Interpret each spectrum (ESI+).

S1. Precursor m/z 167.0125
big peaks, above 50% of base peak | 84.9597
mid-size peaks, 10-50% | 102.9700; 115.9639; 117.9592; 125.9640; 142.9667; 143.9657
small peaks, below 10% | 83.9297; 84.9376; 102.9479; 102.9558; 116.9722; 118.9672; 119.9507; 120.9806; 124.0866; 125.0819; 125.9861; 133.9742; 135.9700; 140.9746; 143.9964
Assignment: Likely inorganic or metal-containing ion. RT 205 s.

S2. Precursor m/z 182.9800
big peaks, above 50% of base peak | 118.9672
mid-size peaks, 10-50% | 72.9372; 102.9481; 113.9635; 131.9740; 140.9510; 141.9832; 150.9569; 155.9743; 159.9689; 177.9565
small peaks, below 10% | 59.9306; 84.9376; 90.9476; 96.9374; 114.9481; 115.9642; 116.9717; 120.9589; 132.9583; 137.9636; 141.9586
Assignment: Likely inorganic or metal-containing ion. RT 202 s.

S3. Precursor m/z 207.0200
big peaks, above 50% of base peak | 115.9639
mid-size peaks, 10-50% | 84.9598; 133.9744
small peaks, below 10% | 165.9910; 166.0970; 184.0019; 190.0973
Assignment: Likely inorganic or metal-containing ion. RT 204 s.

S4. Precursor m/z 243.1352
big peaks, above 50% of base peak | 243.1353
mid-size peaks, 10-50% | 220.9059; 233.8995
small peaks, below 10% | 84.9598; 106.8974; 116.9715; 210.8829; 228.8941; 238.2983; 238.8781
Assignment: Likely inorganic or metal-containing ion. RT 216 s.

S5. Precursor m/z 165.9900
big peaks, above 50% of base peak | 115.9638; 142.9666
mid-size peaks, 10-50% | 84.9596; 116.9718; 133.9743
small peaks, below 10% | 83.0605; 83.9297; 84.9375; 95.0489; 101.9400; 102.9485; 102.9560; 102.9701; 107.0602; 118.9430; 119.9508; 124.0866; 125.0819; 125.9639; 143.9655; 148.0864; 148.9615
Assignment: Likely inorganic or metal-containing ion. RT 197 s.

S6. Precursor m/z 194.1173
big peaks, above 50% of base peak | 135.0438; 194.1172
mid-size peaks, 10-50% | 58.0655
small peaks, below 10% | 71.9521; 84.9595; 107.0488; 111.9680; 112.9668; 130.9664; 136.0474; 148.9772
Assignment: Likely formula C11H16NO2 ([M]+, ion C11H16NO2+). RT 214 s.
Peak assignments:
194.1172: C11H16NO2+ (precursor)
135.0438: C8H7O2+ (loss of C3H9N)
58.0655: C3H8N+
Structure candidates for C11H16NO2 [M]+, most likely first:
(4-carboxyphenyl)methyl-trimethylazanium, C[N+](C)(C)Cc1ccc(C(=O)O)cc1 57%
(3-carboxyphenyl)methyl-trimethylazanium, C[N+](C)(C)Cc1cccc(C(=O)O)c1 6%
none of these 37%

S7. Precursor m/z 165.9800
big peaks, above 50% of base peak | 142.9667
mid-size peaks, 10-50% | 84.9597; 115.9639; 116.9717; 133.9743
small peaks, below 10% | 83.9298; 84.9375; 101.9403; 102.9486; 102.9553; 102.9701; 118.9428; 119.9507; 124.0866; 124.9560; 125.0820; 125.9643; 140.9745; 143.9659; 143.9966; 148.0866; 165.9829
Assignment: Likely inorganic or metal-containing ion. RT 187 s.

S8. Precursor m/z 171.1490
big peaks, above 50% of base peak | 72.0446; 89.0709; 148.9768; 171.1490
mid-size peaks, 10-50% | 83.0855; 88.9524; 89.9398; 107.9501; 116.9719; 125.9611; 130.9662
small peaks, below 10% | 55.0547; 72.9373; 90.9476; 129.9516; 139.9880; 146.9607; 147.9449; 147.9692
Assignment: Best ion formula, uncertain: C9H19N2O+. RT 191 s.

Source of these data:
Mass spectrometer: Q Exactive
Run type: blank
Data set: ABX 3D Mouse Plates 22-28
